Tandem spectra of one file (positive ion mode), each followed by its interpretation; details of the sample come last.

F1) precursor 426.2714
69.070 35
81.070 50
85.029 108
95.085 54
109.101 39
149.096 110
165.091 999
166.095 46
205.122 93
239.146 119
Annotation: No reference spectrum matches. No formula scored well. Low-mass fragments fit 95.085 C7H11+, 85.029 C4H5O2+. RT 5.5 min.

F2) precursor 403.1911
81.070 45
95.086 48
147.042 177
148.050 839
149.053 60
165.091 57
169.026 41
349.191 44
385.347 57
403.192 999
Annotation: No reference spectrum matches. No formula scored well. Low-mass fragments fit 95.086 C7H11+, 81.070 C6H9+. RT 5.5 min.

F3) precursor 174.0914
86.097 73
100.113 73
122.021 106
128.108 30
128.145 32
146.060 446 C9H8NO+ (C2H4 lost)
147.065 26
150.014 138
155.977 25
174.091 999 C11H12NO+ (precursor)
Annotation: Tentative composition C11H12NO+. RT 4.6 min.

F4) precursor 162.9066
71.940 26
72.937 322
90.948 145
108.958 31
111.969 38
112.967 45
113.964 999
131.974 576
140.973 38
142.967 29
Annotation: Reads as inorganic or metal-containing ion. RT 7.8 min.

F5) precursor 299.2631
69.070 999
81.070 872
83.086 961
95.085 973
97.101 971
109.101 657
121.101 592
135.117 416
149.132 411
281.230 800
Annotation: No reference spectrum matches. No formula scored well. Low-mass fragments fit 97.101 C7H13+, 95.085 C7H11+, 83.086 C6H11+, 81.070 C6H9+, 69.070 C5H9+. RT 5.3 min.

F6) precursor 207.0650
84.960 414
119.049 291 C8H7O+ (C3H4O3 lost)
121.065 294 C8H9O+ (C3H2O3 lost)
147.044 251 C9H7O2+ (C2H4O2 lost)
149.060 588 C9H9O2+ (C2H2O2 lost)
151.075 240 C9H11O2+ (C2O2 lost)
164.047 339 C9H8O3+•
177.055 243 C10H9O3+ (CH2O lost)
179.071 362 C10H11O3+ (CO lost)
207.065 999 C11H11O4+ (precursor)
Annotation: Tentative composition C11H11O4+. RT 4.0 min.

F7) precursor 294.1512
67.055 67 C5H7+
71.086 67 C5H11+
81.070 80 C6H9+
95.086 64 C7H11+
97.101 61 C7H13+
106.065 999 C7H8N+
107.069 90
151.112 73 C10H15O+
260.164 305 C16H22NO2+ (H2S lost)
277.215 111
Annotation: Tentative composition C16H24NO2S+. RT 5.0 min.

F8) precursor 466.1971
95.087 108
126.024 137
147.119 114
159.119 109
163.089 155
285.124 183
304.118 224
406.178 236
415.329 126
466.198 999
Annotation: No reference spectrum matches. No formula scored well. Mass differences fit C2H4O2 to 406.178. Low-mass fragments fit 95.087 C7H11+. RT 3.9 min.

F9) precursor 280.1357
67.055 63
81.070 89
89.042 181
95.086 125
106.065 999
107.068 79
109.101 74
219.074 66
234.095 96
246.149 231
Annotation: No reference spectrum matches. Candidate ion formulas, none certain: C15H22NO2S+ (81% of fragment height). Mass differences fit H2S to 246.149. Low-mass fragments fit 109.101 C8H13+, 106.065 C7H8N+, 95.086 C7H11+, 81.070 C6H9+, 67.055 C5H7+. RT 4.8 min.

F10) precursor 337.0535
147.042 403 C7H8NaO2+
148.050 999
149.055 84
159.119 61
177.055 185 C10H9O3+
211.994 98
213.002 800 C7H10NaO2S2+
214.005 76
319.242 120
337.054 323 C14H18NaO4S2+ (precursor)
Annotation: Ion C14H18NaO4S2+, likely [M+Na]+ of C14H18O4S2; structure open. This ion alone may not settle the call. RT 4.0 min.

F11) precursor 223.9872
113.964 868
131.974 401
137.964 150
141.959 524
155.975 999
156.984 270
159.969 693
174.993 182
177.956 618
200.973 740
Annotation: Reads as inorganic or metal-containing ion. RT 7.9 min.

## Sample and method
Sample origin: Mus musculus
MS platform: Q-Exactive
Preparation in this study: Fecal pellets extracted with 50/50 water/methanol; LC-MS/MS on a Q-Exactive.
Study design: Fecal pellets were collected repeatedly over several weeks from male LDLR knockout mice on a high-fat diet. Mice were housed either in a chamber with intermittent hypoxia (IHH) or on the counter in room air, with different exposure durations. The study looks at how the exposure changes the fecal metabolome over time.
This injection: time: collection 7; setting: In chamber; dose: 4 weeks; medium: high-fat diet; genotype: LDLR knockout; material: feces; cage: 9; treatment: intermittent hypoxia (IHH); latitude and longitude as deposited: 32.84 N, 117.26 W; extract: 50/50 water/methanol
Project: Mouse Fecal Metabolites
Keywords: Mouse, Fecal, Feces
